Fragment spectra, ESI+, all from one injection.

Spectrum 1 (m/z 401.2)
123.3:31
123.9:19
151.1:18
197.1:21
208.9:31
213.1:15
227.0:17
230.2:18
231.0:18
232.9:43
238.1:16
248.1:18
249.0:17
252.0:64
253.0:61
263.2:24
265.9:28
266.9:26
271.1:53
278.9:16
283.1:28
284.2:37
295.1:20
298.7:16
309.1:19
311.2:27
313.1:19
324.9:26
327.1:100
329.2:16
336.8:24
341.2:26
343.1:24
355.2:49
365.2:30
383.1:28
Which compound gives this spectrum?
Ion formula probably C22H29N2O5+. The call may need more than this one scan. Eluted at 20.3 min.

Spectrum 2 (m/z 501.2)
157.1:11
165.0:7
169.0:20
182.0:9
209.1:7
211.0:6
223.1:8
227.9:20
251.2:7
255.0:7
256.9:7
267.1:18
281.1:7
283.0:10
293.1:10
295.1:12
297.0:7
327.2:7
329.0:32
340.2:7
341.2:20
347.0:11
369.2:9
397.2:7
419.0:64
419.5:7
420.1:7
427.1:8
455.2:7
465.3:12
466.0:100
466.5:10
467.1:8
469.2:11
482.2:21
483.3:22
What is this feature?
Ion formula probably C21H33N4O10+. The call may need more than this one scan. Eluted at 16.8 min.

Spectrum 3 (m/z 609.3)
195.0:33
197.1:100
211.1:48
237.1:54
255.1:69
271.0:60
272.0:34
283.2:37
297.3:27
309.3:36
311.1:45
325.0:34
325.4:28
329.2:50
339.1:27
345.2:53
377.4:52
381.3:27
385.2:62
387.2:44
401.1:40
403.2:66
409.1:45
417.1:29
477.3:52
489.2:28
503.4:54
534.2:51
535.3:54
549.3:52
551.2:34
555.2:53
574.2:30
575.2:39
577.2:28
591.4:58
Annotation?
Ion formula probably C34H50NaO8+. The call may need more than this one scan. Eluted at 27.9 min.

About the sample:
Sample origin: Heteropterys umbellata
Mass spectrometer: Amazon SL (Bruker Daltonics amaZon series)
Preparation in this study: Dried plant material extracted with 80% ethanol; Shimadzu HPLC, Phenomenex C18 Luna column (250 x 4.6 mm, 5 um); Bruker Amazon SL ion trap, ESI positive, auto MSn.
Method: LC-MS/MS positive ESI, C18, ion trap
Extract: ethanol-water (4:1)
Setting: Sao , Brazil
Material: leaves
Title: Heteropterys umbellata (Malpighiaceae) plant extracts
